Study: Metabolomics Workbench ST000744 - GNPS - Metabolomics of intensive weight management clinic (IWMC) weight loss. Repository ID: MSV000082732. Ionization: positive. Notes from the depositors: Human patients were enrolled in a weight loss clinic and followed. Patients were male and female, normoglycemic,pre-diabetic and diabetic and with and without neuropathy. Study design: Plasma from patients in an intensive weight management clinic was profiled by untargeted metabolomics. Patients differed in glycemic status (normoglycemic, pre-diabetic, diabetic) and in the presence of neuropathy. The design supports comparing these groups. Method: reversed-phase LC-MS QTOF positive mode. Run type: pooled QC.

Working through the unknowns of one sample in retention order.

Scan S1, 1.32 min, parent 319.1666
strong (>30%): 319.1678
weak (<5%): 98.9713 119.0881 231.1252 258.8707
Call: Ion formula C20H24NaO2+; adduct and structure open. Another ion of the same compound would help confirm this.

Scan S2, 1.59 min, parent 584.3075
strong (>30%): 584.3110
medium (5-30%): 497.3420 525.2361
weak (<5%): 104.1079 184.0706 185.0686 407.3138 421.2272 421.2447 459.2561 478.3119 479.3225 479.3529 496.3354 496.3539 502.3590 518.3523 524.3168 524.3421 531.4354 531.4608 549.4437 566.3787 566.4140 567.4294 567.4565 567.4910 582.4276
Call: Neutral losses: C3H9N to 525.2361. Small ions: 104.1079 C5H14NO+.

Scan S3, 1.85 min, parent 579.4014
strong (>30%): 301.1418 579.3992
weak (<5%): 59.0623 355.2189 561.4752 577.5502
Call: Ion formula probably C32H60KO6+. Another ion of the same compound would help confirm this.

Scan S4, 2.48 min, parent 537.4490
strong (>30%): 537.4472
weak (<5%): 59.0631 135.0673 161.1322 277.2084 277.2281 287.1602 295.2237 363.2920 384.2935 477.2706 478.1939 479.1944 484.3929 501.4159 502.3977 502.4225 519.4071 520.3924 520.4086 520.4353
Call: Ion formula probably C28H61N2O7+. Another ion of the same compound would help confirm this.

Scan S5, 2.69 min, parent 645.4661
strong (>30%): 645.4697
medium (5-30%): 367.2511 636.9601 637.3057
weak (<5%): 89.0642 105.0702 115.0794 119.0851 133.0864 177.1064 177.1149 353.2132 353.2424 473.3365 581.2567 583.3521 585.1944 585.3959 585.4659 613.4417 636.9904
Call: Neutral losses: CH4O to 613.4417. Small ions: 133.0864 C6H13O3+, 119.0851 C9H11+, 105.0702 C8H9+.

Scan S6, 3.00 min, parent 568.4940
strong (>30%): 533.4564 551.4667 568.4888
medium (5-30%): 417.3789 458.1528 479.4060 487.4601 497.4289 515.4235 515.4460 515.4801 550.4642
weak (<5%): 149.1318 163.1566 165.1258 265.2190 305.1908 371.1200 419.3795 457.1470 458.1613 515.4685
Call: Neutral losses: NH3 to 551.4667, H2O + NH3 to 533.4564.

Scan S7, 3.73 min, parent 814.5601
strong (>30%): 814.5562 [C44H81NO10P+ (precursor)]
medium (5-30%): 184.0722 [C5H15NO4P+] 796.5463 [C44H79NO9P+ (H2O lost)]
weak (<5%): 413.2657
Call: Ion formula probably C44H81NO10P+. Class: Glycerophospholipids.

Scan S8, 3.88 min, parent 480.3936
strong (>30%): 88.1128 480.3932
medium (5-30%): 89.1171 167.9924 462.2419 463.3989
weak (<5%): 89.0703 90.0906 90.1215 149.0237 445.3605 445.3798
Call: Small ions: 90.0906 C4H12NO+, 88.1128 C5H14N+.

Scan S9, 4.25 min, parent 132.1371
strong (>30%): 86.0972 [C5H12N+ (C2H6O lost)] 132.1392 [C7H18NO+ (precursor)]
medium (5-30%): 58.0681 114.1007 114.1294 115.0862
weak (<5%): 72.0825 73.0418 74.0635 100.1148 115.1360
Call: Ion formula probably C7H18NO+. The call may need more than this one scan.

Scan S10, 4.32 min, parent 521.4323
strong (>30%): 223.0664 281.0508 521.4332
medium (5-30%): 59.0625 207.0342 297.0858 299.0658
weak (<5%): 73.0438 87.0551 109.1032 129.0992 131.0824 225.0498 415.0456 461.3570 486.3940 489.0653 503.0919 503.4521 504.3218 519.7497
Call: Reads as siloxane background ion.

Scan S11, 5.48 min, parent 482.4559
strong (>30%): 264.2694 [C18H34N+] 464.4439 [C30H58NO2+ (H2O lost)]
medium (5-30%): 252.2669 [C17H34N+] 282.2833 434.4322 446.4340 [C30H56NO+ (2 H2O lost)] 465.4281 [C30H57O3+ (NH3 lost)] 482.4560 [C30H60NO3+ (precursor)]
weak (<5%): 236.2350 283.1745 446.4156
Call: A weak lead: Cer 30:1;O2, C30H59NO3, [M+H]+.

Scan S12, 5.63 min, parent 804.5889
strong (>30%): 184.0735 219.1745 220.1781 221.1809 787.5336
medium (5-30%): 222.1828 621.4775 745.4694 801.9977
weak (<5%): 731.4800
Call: Ion formula probably C47H83NO7P+. The call may need more than this one scan.

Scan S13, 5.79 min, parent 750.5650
strong (>30%): 750.5612 [C40H81NO9P+ (precursor)]
medium (5-30%): 184.0733 [C5H15NO4P+] 703.5759
weak (<5%): 609.4852 [C33H70O7P+] 748.1598
Call: Ion C40H81NO9P+, likely [M+H]+ of C40H80NO9P; structure open. A better scan would help confirm this.

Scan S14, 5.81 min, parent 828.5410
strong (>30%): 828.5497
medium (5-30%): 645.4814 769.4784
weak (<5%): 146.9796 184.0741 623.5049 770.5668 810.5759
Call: Ion formula probably C46H78NNaO8P+. What was isolated is the M+2 isotope of that ion.

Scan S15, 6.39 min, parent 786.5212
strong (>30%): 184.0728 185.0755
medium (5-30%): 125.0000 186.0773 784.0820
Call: Ion formula probably C40H78NNaO10P+. Another ion of the same compound would help confirm this.

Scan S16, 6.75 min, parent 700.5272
strong (>30%): 337.2735 [C21H37O3+] 700.5269 [C39H75NO7P+ (precursor)]
medium (5-30%): 364.2607 [C18H39NO4P+] 559.5067 [C37H67O3+]
weak (<5%): 266.2825 279.2686 [C19H35O+] 438.2952 460.2747 682.5142 [C39H73NO6P+ (H2O lost)]
Call: A weak lead: PE O-34:3, C39H74NO7P, [M+H]+.

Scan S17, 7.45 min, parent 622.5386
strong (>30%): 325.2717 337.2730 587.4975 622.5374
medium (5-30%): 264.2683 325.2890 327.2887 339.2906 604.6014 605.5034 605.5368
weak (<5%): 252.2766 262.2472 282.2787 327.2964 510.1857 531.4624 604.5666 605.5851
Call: Ion formula C38H72NO5+; adduct and structure open.

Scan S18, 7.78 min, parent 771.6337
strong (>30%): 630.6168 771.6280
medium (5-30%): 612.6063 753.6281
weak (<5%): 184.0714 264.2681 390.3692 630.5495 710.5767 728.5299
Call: Neutral losses: H2O to 753.6281, C2H8NO4P to 630.6168.

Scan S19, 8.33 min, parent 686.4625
strong (>30%): 279.1585 [C16H23O4+] 391.2829 [C24H39O4+]
medium (5-30%): 149.0222 [C8H5O3+] 167.0331 [C8H7O4+] 205.0850 [C12H13O3+] 313.2740 [C19H37O3+] 408.3115 [C24H42NO4+] 650.6360 651.5541 668.6390
weak (<5%): 261.1508 296.1960 309.2855 339.2797 341.0226 413.3115 431.0910 579.5376 669.5521 669.6256
Call: Ion formula probably C40H64NO8+. Another ion of the same compound would help confirm this.
